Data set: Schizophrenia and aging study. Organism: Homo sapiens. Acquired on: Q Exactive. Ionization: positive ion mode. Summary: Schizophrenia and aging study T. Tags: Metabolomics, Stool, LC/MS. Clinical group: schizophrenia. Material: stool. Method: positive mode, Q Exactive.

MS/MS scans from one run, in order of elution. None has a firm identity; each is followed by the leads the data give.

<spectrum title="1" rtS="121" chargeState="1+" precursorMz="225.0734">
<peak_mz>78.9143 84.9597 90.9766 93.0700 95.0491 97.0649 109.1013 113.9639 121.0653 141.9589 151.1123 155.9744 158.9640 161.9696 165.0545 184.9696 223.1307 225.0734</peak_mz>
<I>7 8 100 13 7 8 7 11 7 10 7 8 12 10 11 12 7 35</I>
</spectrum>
Composition C9H14NaO5+; not identified further. This ion alone may not settle the call.

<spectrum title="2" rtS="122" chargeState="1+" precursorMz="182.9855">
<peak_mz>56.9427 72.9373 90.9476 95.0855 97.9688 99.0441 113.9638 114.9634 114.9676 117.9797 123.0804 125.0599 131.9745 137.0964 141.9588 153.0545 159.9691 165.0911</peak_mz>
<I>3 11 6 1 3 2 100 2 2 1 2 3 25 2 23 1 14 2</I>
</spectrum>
Likely inorganic or metal-containing ion.

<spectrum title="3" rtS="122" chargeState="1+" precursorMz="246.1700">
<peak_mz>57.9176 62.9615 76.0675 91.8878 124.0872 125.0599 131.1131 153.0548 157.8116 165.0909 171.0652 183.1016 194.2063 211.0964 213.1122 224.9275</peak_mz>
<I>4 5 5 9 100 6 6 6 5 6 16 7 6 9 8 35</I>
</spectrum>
Best ion formula, uncertain: C12H24NO4+.

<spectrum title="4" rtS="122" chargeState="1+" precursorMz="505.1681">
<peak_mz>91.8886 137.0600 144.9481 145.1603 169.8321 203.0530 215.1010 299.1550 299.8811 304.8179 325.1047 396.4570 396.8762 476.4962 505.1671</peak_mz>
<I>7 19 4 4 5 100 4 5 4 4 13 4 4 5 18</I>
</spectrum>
Ion C23H30NaO11+, likely [M+Na]+ of C23H30O11; structure open. This scan alone may not settle the call.
Chance of each structure for C23H30O11 [M+Na]+: Hovetrichoside A, COc1cc(C(CO)C(OC2OC(CO)C(O)C(O)C2O)c2ccc(O)c(OC)c2)ccc1O (32%); COc1cc(C(OC2OC(CO)C(O)C(O)C2O)C(CO)Oc2ccccc2OC)ccc1O (in silico) (4%); something else (64%)

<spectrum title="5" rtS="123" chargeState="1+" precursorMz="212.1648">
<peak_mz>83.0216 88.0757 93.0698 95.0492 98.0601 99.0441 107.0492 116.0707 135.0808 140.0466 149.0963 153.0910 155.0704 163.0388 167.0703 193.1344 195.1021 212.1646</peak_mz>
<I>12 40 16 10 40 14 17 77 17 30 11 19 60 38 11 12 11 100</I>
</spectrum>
Best ion formula, uncertain: C12H22NO2+. The call may need more than this one scan.

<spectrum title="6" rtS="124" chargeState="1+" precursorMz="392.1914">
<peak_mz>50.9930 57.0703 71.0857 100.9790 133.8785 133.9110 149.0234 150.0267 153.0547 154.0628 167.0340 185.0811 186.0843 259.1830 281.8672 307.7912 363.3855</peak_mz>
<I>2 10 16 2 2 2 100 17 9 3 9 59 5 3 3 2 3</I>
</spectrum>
Best ion formula, uncertain: C17H30NO9+.

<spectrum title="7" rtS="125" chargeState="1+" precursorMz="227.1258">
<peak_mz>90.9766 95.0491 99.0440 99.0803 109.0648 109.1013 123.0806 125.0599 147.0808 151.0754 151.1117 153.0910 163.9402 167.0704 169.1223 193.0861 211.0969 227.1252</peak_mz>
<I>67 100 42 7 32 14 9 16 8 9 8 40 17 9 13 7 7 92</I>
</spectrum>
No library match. No formula scored well. Low-mass fragments fit 169.1223 C10H17O2+, 167.0704 C9H11O3+, 153.0910 C9H13O2+, 151.1117 C10H15O+, 151.0754 C9H11O2+, 99.0803 C6H11O+, 99.0440 C5H7O2+, 95.0491 C6H7O+.

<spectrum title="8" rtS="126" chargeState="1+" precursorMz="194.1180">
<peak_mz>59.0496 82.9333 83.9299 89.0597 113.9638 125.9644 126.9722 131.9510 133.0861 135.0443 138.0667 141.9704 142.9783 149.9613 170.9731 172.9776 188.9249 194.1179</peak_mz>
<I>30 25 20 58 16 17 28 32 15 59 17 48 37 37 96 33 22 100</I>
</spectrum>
Best ion formula, uncertain: C11H16NO2+. The call may need more than this one scan. Some main peaks are unassigned, so the spectrum may be mixed.
